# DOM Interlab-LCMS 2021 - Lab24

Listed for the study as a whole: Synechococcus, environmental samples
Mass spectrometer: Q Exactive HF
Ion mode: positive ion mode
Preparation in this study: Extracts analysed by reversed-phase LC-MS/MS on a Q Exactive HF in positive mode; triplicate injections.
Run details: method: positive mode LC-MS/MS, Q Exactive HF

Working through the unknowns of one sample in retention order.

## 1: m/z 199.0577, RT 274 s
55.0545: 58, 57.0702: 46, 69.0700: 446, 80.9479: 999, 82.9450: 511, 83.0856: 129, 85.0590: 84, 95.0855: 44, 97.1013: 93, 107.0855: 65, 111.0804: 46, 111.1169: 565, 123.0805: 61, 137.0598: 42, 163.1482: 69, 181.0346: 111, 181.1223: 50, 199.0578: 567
Ion formula probably C7H12NaO5+. Some main peaks are unassigned, so the spectrum may be mixed.

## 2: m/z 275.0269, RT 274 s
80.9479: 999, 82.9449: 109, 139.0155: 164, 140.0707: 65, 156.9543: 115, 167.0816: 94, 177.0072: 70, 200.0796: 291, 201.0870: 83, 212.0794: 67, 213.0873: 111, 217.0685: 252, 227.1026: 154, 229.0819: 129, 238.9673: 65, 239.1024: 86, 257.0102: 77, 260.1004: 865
Unknown.

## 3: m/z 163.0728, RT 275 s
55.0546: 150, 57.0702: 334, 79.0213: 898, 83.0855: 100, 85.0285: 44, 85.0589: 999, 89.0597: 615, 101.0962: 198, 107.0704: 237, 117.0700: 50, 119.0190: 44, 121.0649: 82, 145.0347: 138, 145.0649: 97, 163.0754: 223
C10H11O2+; most likely C10H10O2 as [M+H]+. No structure assigned. Some main peaks are unassigned, so the spectrum may be mixed.

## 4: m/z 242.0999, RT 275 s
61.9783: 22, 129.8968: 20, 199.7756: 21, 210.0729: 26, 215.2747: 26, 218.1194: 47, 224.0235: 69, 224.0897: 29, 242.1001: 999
Composition C9H17NNaO5+; not identified further. This ion alone may not settle the call.

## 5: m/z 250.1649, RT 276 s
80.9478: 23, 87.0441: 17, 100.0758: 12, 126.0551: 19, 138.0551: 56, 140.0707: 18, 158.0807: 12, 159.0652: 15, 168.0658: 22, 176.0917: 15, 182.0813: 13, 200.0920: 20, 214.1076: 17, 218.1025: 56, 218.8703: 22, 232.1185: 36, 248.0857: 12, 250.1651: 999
Small ions: 100.0758 C5H10NO+, 87.0441 C4H7O2+.

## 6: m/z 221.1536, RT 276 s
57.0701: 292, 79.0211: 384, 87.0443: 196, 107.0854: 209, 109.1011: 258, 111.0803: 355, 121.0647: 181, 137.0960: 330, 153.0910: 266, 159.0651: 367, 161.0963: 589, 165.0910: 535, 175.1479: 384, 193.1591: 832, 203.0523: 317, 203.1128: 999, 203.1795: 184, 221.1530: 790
C14H21O2+; most likely C14H20O2 as [M+H]+. No structure assigned. Confidence 0.78.
Candidates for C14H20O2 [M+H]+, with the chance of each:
- 2,6-Di-tert-butyl-1,4-benzoquinone, CC(C)(C)C1=CC(=O)C=C(C(C)(C)C)C1=O: 6%
- 3,5-Di-tert-butyl-o-benzoquinone, CC(C)(C)C1=CC(=O)C(=O)C(C(C)(C)C)=C1: 6%
- other: 88%
Peaks:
- 57.0701: C4H9+ loss of C10H12O2
- 87.0443: C4H7O2+ loss of C10H14
- 107.0854: C8H11+ loss of C6H10O2
- 109.1011: C8H13+ loss of C6H8O2
- 111.0803: C7H11O+ loss of C7H10O
- 121.0647: C8H9O+ loss of C6H12O
- 137.0960: C9H13O+ loss of C5H8O
- 153.0910: C9H13O2+ loss of C5H8
- 161.0963: C11H13O+ loss of C3H8O
- 165.0910: C10H13O2+ loss of C4H8
- 175.1479: C13H19+ loss of CH2O2
- 193.1591: C13H21O+ loss of CO
- 221.1530: C14H21O2+ (precursor)

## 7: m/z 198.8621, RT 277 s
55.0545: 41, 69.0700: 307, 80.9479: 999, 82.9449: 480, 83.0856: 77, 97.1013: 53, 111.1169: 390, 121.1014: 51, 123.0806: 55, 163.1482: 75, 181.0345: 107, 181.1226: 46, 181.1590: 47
No confident match or formula.

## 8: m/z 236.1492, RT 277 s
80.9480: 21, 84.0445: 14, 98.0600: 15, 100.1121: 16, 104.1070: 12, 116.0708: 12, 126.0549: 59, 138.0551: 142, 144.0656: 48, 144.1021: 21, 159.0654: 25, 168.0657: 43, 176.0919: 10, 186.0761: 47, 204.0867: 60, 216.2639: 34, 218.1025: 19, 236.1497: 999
Ion formula probably C10H22NO5+. The call may need more than this one scan. Confidence 0.75.
Candidates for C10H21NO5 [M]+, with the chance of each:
- C[N+](C)(C)C(CCOCC(O)CO)C(=O)[O-]: 30%
- other: 70%
Peaks:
- 84.0445: C4H6NO+ loss of C6H16O4
- 98.0600: C5H8NO+ loss of C5H14O4
- 100.1121: C6H14N+ loss of C4H8O5
- 104.1070: C5H14NO+ loss of C5H8O4
- 116.0708: C5H10NO2+ loss of C5H12O3
- 126.0549: C6H8NO2+ loss of C4H14O3
- 138.0551: C7H8NO2+ loss of C3H14O3
- 144.1021: C7H14NO2+ loss of C3H8O3
- 159.0654: C7H11O4+ loss of C3H11NO
- 176.0919: C7H14NO4+ loss of C3H8O
- 236.1497: C10H22NO5+ (precursor)
